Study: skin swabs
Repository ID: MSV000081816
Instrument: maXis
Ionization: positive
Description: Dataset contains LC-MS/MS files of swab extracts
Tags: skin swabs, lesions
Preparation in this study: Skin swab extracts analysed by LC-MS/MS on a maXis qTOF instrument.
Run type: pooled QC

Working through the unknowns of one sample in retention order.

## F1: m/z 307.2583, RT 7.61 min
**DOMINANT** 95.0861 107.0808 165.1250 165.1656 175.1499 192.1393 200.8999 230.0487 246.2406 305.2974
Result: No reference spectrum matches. No formula scored well. Fragments with one fitting formula: 95.0861 C7H11+.

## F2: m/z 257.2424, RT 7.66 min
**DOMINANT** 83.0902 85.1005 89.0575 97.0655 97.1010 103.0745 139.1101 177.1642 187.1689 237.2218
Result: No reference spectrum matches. No formula scored well.

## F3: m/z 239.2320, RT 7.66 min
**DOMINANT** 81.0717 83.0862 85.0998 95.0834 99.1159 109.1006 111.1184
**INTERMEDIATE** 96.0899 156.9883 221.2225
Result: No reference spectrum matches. No formula scored well. Neutral losses: H2O to 221.2225.

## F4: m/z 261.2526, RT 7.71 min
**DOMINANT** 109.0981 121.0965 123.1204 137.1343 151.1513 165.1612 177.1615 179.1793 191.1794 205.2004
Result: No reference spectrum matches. No formula scored well.

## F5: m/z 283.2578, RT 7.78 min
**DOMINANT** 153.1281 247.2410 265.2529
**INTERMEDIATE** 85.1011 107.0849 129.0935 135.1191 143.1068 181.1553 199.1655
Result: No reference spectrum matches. No formula scored well.

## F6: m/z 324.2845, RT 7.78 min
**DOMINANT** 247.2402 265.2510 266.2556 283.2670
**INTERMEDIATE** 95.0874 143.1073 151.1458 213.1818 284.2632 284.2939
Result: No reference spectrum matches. No formula scored well.

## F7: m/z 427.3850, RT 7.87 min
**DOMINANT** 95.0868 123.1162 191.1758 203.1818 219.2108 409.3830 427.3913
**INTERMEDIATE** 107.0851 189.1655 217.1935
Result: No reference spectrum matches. Candidate ion formulas, none certain: C25H51N2O3+, score 0.15. Fragments with one fitting formula: 95.0868 C7H11+.

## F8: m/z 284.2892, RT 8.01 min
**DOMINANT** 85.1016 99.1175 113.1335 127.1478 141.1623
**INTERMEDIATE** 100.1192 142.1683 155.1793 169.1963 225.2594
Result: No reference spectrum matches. No formula scored well.

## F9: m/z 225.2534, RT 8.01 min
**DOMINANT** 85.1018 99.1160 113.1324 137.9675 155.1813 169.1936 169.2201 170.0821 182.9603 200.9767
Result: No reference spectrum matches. No formula scored well.

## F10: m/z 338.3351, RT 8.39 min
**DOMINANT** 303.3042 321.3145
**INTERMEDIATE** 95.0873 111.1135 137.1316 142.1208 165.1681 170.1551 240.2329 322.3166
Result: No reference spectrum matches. No formula scored well. Fragments with one fitting formula: 95.0873 C7H11+.

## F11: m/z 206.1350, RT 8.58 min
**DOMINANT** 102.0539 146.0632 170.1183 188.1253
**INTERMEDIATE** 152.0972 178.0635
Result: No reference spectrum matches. No formula scored well. Neutral losses: H2O to 188.1253.

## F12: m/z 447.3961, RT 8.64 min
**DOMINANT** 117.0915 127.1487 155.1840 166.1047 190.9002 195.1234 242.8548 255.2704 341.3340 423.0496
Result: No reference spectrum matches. No formula scored well. Fragments with one fitting formula: 127.1487 C9H19+.

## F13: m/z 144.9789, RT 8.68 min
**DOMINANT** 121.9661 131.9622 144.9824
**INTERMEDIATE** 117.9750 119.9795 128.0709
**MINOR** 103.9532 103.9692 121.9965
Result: Reads as inorganic or metal-containing ion. Confidence 0.80.

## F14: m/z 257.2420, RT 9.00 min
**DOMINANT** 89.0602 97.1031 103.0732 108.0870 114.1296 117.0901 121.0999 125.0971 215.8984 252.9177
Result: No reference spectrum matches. No formula scored well.

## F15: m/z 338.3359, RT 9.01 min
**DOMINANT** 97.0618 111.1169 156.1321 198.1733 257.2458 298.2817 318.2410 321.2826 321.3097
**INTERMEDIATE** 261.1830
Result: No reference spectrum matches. No formula scored well. Neutral losses: NH3 to 321.3097. Fragments with one fitting formula: 111.1169 C8H15+.
